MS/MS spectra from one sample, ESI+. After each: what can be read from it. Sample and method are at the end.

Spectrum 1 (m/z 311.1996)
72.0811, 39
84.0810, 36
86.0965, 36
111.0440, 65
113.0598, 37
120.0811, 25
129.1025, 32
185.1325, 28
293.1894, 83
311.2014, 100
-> Precursor loses H2O to 293.1894. Low-mass fragments fit 120.0811 C8H10N+, 113.0598 C6H9O2+, 111.0440 C6H7O2+, 86.0965 C5H12N+, 84.0810 C5H10N+, 72.0811 C4H10N+. Often a marker: 120.0811 (phenylalanine immonium), 86.0965 (leucine or isoleucine immonium), 84.0810 (lysine or pipecolate immonium); isomers are possible. No confident formula. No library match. Retention time: 2.3 min.

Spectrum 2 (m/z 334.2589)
70.0656, 34 = C4H8N+
72.0811, 21 = C4H10N+
84.0810, 41 = C5H10N+
86.0966, 44 = C5H12N+
107.0855, 20 = C8H11+
163.1121, 22 = C11H15O+
173.1298, 28
191.1061, 39
223.1695, 36 = C14H23O2+
235.1697, 100 = C15H23O2+ (loss of C2H13NO3)
-> Best ion formula, uncertain: C17H36NO5+. Confidence 0.80. Retention time: 2.6 min.

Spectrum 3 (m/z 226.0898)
75.0266, 84 = C3H7S+
92.0530, 5 = C3H10NS+
107.0494, 30 = C7H7O+
121.1013, 100 = C9H13+
162.0076, 15
163.1116, 28 = C11H15O+ (loss of HNOS)
166.0496, 7
178.0864, 31 = C10H12NO2+ (loss of CH4S)
181.1227, 13
191.1065, 19
-> Likely formula C11H15NO2S ([M+H]+, ion C11H16NO2S+). Confidence 0.79. Retention time: 2.6 min.

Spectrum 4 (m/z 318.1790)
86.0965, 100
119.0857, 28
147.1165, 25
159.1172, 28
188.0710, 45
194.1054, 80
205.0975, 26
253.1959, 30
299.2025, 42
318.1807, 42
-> Low-mass fragments fit 159.1172 C12H15+, 147.1165 C11H15+, 119.0857 C9H11+, 86.0965 C5H12N+. Often a marker: 86.0965 (leucine or isoleucine immonium); isomers are possible. No confident formula. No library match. Retention time: 2.8 min.

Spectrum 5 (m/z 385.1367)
70.0655, 53 = C4H8N+
72.0811, 29 = C4H10N+
84.0808, 21 = C5H10N+
86.0966, 100 = C5H12N+
87.0554, 25 = C3H7N2O+
133.0607, 33 = C4H9N2O3+
173.1284, 34 = C8H17N2O2+
183.1498, 20 = C10H19N2O+
185.1650, 23
385.1350, 31 = C18H22N2NaO6+ (precursor)
-> Likely formula C18H22N2O6 ([M+Na]+, ion C18H22N2NaO6+). Another ion of the same compound would help confirm this. Confidence 0.89. Retention time: 2.9 min.

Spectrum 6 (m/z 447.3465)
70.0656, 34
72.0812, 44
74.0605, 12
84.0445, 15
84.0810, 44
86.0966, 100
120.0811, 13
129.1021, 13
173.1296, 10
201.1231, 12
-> Low-mass fragments fit 120.0811 C8H10N+, 86.0966 C5H12N+, 84.0810 C5H10N+, 84.0445 C4H6NO+, 74.0605 C3H8NO+, 72.0812 C4H10N+, 70.0656 C4H8N+. Often a marker: 86.0966 (leucine or isoleucine immonium), 84.0810 (lysine or pipecolate immonium), 84.0445 (glutamate or glutamine fragment); isomers are possible. No confident formula. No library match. Retention time: 2.6 min.

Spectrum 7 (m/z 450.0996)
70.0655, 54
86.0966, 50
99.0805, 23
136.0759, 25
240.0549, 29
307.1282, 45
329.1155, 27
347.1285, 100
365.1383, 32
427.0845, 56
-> Low-mass fragments fit 136.0759 C8H10NO+, 99.0805 C6H11O+, 86.0966 C5H12N+, 70.0655 C4H8N+. Often a marker: 136.0759 (tyrosine immonium), 86.0966 (leucine or isoleucine immonium), 70.0655 (proline immonium); isomers are possible. No confident formula. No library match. Retention time: 3.1 min.

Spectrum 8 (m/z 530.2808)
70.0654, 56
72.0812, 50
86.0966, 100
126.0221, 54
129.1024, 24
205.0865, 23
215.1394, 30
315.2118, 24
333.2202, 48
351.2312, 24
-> Low-mass fragments fit 129.1024 C6H13N2O+, 86.0966 C5H12N+, 72.0812 C4H10N+, 70.0654 C4H8N+. Often a marker: 86.0966 (leucine or isoleucine immonium), 70.0654 (proline immonium); isomers are possible. No confident formula. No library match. Retention time: 2.7 min.
